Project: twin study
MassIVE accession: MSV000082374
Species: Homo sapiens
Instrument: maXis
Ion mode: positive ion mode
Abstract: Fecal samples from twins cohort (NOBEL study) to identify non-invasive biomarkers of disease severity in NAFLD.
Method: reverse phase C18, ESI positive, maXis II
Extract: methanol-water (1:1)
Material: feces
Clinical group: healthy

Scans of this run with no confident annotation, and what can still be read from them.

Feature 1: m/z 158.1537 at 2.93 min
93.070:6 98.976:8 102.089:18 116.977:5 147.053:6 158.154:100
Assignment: Ion formula C9H20NO+; adduct and structure open. A better scan would help confirm this.

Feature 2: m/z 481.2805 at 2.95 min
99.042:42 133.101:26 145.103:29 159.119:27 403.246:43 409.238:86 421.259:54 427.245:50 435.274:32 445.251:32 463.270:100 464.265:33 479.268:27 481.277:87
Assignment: Losses from the precursor: H2O to 463.270, CH2O2 to 435.274, C2H4O2 to 421.259. By mass alone: 133.101 C10H13+. Formula: undetermined. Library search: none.

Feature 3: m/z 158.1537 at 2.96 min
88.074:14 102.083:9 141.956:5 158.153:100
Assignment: Ion formula C9H20NO+; adduct and structure open. A better scan would help confirm this.

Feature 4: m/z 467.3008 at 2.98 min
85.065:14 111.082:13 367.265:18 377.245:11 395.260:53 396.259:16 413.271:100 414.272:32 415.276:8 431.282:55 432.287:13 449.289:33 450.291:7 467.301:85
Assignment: Tentative composition C26H43O7+. A better scan would help confirm this.

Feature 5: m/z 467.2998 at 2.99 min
85.065:34[C5H9O+] 235.135:14 253.156:13 355.224:17[C23H31O3+ (C3H12O4 lost)] 395.258:61[C26H35O3+ (H8O4 lost)] 396.260:12 413.268:100[C26H37O4+ (3 H2O lost)] 414.274:25[C26H38O4+•] 415.286:11 431.279:84[C26H39O5+ (2 H2O lost)] 432.280:14 449.289:35[C26H41O6+ (H2O lost)] 465.243:14 467.299:59[precursor]
Assignment: Tentative composition C26H43O7+. A better scan would help confirm this.

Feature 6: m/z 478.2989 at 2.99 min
98.096:1 99.043:2 126.129:2 147.117:2 178.159:1 206.191:1 364.306:2 380.331:100[C27H42N+ (H2O4S lost)] 381.334:32 382.336:2 398.342:37[C27H44NO+ (SO3 lost)] 399.346:9 400.345:3 478.299:53[precursor]
Assignment: Tentative composition C27H44NO4S+. Class: Steroids and steroid derivatives.

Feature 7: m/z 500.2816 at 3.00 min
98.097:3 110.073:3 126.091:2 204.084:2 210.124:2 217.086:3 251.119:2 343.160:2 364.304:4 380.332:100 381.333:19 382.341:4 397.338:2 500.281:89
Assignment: Tentative composition C27H43NNaO4S+.

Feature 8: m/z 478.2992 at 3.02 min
98.097:1 133.071:1 157.099:1 173.093:1 215.112:1 244.137:1 277.092:1 380.331:62[C27H42N+ (H2O4S lost)] 381.334:15 382.342:3 398.341:20[C27H44NO+ (SO3 lost)] 399.345:7 400.353:1 478.299:100[precursor]
Assignment: Tentative composition C27H44NO4S+. Class: Steroids and steroid derivatives.

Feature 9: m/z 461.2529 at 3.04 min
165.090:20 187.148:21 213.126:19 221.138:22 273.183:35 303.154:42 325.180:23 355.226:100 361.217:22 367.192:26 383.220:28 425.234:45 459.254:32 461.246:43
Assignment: Tentative composition C26H37O7+.

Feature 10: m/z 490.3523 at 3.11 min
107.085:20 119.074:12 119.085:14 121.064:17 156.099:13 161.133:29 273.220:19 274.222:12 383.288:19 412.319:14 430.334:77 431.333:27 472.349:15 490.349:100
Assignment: Tentative composition C29H48NO5+.

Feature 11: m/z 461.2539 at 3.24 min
81.034:56[C5H5O+] 141.069:30[C11H9+] 142.076:28 145.103:32 153.089:26 157.102:71 169.102:29 171.116:58[C13H15+] 182.109:37[C14H14+•] 185.131:32[C14H17+] 197.131:32[C15H17+] 273.185:50[C18H25O2+ (C8H12O5 lost)] 303.158:61[C18H23O4+ (C8H14O3 lost)] 355.225:100[C23H31O3+ (C3H6O4 lost)]
Assignment: Tentative composition C26H37O7+.
Possible structures for C26H36O7 [M+H]+ (probability): 14% waixenicin A, C=C1CCC=C(C)CCC2C(C(CC=C(C)COC(C)=O)OC(C)=O)=COC(OC(C)=O)C12; 86% other

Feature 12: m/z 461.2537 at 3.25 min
171.116:21[C13H15+] 273.184:36[C18H25O2+ (C8H12O5 lost)] 285.148:17[C18H21O3+ (C8H16O4 lost)] 303.159:61[C18H23O4+ (C8H14O3 lost)] 337.218:18 349.179:17[C23H25O3+ (C3H12O4 lost)] 355.227:100[C23H31O3+ (C3H6O4 lost)] 356.230:22 365.212:18 367.191:26[C23H27O4+ (C3H10O3 lost)] 383.223:16 385.202:21 425.232:44[C26H33O5+ (2 H2O lost)] 461.253:18[precursor]
Assignment: Ion C26H37O7+, likely [M+H]+ of C26H36O7; structure open.

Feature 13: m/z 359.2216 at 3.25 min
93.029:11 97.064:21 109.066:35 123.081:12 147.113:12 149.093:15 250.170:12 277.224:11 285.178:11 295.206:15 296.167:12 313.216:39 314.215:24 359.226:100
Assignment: Losses from the precursor: CH2O2 to 313.216, CH2O2 + H2O to 295.206. By mass alone: 123.081 C8H11O+. Formula: undetermined. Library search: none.

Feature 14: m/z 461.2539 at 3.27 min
81.034:19[C5H5O+] 171.117:18[C13H15+] 257.153:18[C17H21O2+] 273.184:44[C18H25O2+ (C8H12O5 lost)] 303.160:73 343.190:22[C21H27O4+ (C5H10O3 lost)] 349.181:18[C23H25O3+ (C3H12O4 lost)] 355.226:100[C23H31O3+ (C3H6O4 lost)] 356.230:22 365.213:22 367.189:26[C23H27O4+ (C3H10O3 lost)] 383.221:18[C24H31O4+ (C2H6O3 lost)] 425.230:39[C26H33O5+ (2 H2O lost)] 461.251:20[precursor]
Assignment: Ion C26H37O7+, likely [M+H]+ of C26H36O7; structure open.

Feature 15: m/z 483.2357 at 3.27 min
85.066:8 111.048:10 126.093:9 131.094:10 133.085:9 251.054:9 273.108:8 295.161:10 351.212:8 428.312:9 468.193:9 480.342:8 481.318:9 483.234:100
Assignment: Ion formula C26H36NaO7+; adduct and structure open. Another ion of the same compound would help confirm this.

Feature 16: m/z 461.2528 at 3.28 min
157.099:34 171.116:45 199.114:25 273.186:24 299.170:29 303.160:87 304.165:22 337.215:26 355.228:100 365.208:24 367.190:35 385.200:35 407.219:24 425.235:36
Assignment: Tentative composition C26H37O7+. A better scan would help confirm this.

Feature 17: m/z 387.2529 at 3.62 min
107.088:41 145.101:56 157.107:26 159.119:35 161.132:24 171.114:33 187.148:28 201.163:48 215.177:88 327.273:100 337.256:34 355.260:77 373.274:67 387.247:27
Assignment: Tentative composition C24H35O4+. Some main peaks are unassigned, so the spectrum may be mixed.

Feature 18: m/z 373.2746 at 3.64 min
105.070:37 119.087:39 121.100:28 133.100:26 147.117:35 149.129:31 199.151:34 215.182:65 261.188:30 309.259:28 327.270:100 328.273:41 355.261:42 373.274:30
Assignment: Ion formula C24H37O3+; adduct and structure open. A better scan would help confirm this.

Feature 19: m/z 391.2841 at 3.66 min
107.085:7[C8H11+] 147.114:6 215.179:19[C16H23+ (C8H16O4 lost)] 233.190:7[C16H25O+ (C8H14O3 lost)] 247.168:7[C16H23O2+ (C8H16O2 lost)] 309.259:9 327.268:79[C23H35O+ (CH2O2 + H2O lost)] 328.272:26 337.252:11[C24H33O+ (3 H2O lost)] 355.264:59[C24H35O2+ (2 H2O lost)] 356.266:13 373.273:100[C24H37O3+ (H2O lost)] 374.276:21 391.281:6[precursor]
Assignment: Tentatively 12-Ketolithocholic acid, CC(CCC(=O)O)C1CCC2C3CCC4CC(O)CCC4(C)C3CC(=O)C12C (C24H38O4, [M+H]+). Class: Steroids and steroid derivatives.
Possible structures for C24H38O4 [M+H]+ (probability): 57% 12-Ketolithocholic acid, CC(CCC(=O)O)C1CCC2C3CCC4CC(O)CCC4(C)C3CC(=O)C12C; 7% CC(CCC(=O)O)C1CCC2C3CCC4CCCCC4(C)C3C(=O)C(O)C12C; 4% 3beta-Hydroxy-11-oxo-5beta-cholan-24-oic Acid, CC(CCC(=O)O)C1CCC2C3CCC4CC(O)CCC4(C)C3C(=O)CC12C; 4% 3a,7k-chenodeoxy-cholic-acid, CC(CCC(=O)O)C1CCC2C3C(=O)CC4CC(O)CCC4(C)C3CCC12C; 4% 7beta-Hydroxy-12-oxo-5beta-cholan-24-oic Acid, CC(CCC(=O)O)C1CCC2C3C(O)CC4CCCCC4(C)C3CC(=O)C12C; 24% other

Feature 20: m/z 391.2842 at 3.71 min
147.116:6[C11H15+] 161.132:8[C12H17+] 201.163:6[C15H21+ (C9H18O4 lost)] 215.179:12[C16H23+ (C8H16O4 lost)] 309.257:24[C23H33+ (CH6O4 lost)] 327.268:61[C23H35O+ (CH2O2 + H2O lost)] 328.271:15 337.253:26[C24H33O+ (3 H2O lost)] 338.257:6 355.263:100[C24H35O2+ (2 H2O lost)] 356.266:25 373.273:93[C24H37O3+ (H2O lost)] 374.276:25 391.284:13[precursor]
Assignment: Tentatively 12-Ketolithocholic acid, CC(CCC(=O)O)C1CCC2C3CCC4CC(O)CCC4(C)C3CC(=O)C12C (C24H38O4, [M+H]+).
Possible structures for C24H38O4 [M+H]+ (probability): 59% 12-Ketolithocholic acid, CC(CCC(=O)O)C1CCC2C3CCC4CC(O)CCC4(C)C3CC(=O)C12C; 7% CC(CCC(=O)O)C1CCC2C3CCC4CCCCC4(C)C3C(=O)C(O)C12C; 4% 3beta-Hydroxy-11-oxo-5beta-cholan-24-oic Acid, CC(CCC(=O)O)C1CCC2C3CCC4CC(O)CCC4(C)C3C(=O)CC12C; 4% 3a,7k-chenodeoxy-cholic-acid, CC(CCC(=O)O)C1CCC2C3C(=O)CC4CC(O)CCC4(C)C3CCC12C; 4% 7beta-Hydroxy-12-oxo-5beta-cholan-24-oic Acid, CC(CCC(=O)O)C1CCC2C3C(O)CC4CCCCC4(C)C3CC(=O)C12C; 22% other

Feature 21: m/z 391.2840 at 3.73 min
161.133:7 215.179:17[C16H23+ (C8H16O4 lost)] 309.258:30[C23H33+ (CH6O4 lost)] 319.243:8 327.268:59[C23H35O+ (CH2O2 + H2O lost)] 328.273:15 337.253:32[C24H33O+ (3 H2O lost)] 338.257:6 355.263:100[C24H35O2+ (2 H2O lost)] 356.266:23 373.274:83[C24H37O3+ (H2O lost)] 374.277:20 389.269:13 391.284:10[precursor]
Assignment: Tentatively 12-Ketolithocholic acid, CC(CCC(=O)O)C1CCC2C3CCC4CC(O)CCC4(C)C3CC(=O)C12C (C24H38O4, [M+H]+). Class: Steroids and steroid derivatives.
Possible structures for C24H38O4 [M+H]+ (probability): 58% 12-Ketolithocholic acid, CC(CCC(=O)O)C1CCC2C3CCC4CC(O)CCC4(C)C3CC(=O)C12C; 7% CC(CCC(=O)O)C1CCC2C3CCC4CCCCC4(C)C3C(=O)C(O)C12C; 4% 3beta-Hydroxy-11-oxo-5beta-cholan-24-oic Acid, CC(CCC(=O)O)C1CCC2C3CCC4CC(O)CCC4(C)C3C(=O)CC12C; 4% 3a,7k-chenodeoxy-cholic-acid, CC(CCC(=O)O)C1CCC2C3C(=O)CC4CC(O)CCC4(C)C3CCC12C; 4% 7beta-Hydroxy-12-oxo-5beta-cholan-24-oic Acid, CC(CCC(=O)O)C1CCC2C3C(O)CC4CCCCC4(C)C3CC(=O)C12C; 23% other

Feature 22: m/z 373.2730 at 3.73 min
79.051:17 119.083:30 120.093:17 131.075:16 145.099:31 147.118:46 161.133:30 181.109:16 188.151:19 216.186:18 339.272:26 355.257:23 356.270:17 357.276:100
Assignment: Ion formula C24H37O3+; adduct and structure open.

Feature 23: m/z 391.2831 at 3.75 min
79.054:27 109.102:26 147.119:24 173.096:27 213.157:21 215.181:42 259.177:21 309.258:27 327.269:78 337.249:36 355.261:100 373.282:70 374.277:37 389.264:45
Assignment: Ion C24H39O4+, likely [M+H]+ of C24H38O4; structure open.

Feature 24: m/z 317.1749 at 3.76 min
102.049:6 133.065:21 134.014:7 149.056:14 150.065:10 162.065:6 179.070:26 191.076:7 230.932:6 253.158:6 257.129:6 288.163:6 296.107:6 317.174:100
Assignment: Tentative composition C19H25O4+.

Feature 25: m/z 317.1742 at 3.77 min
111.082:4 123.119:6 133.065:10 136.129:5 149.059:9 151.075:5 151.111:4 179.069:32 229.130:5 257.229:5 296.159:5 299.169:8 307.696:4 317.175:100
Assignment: Tentative composition C19H25O4+.

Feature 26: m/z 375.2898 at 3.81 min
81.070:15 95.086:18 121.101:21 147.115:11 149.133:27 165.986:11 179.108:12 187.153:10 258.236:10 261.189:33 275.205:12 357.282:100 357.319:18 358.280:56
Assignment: Ion formula C24H39O3+; adduct and structure open.

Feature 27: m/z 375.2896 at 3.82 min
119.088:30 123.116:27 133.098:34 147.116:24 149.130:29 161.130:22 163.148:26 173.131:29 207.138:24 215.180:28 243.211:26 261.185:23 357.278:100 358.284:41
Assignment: Ion formula C24H39O3+; adduct and structure open.

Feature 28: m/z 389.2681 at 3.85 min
133.100:3 159.114:3 215.177:7 229.158:5[C16H21O+ (C8H16O3 lost)] 231.172:7 325.252:100[C23H33O+ (CH2O2 + H2O lost)] 326.255:24 327.260:3 335.240:8 353.246:35[C24H33O2+ (2 H2O lost)] 354.249:6 355.256:3 371.258:61[C24H35O3+ (H2O lost)] 372.262:14
Assignment: Ion formula C24H37O4+; adduct and structure open. A better scan would help confirm this.
Possible structures for C24H36O4 [M+H]+ (probability): 12% 3,12-Diketocholanic acid, CC(CCC(=O)O)C1CCC2C3CCC4CC(=O)CCC4(C)C3CC(=O)C12C; 88% other

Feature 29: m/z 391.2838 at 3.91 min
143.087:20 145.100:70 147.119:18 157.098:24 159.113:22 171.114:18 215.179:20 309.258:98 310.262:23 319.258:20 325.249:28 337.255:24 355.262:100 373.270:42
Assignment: Ion formula C24H39O4+; adduct and structure open. A better scan would help confirm this.
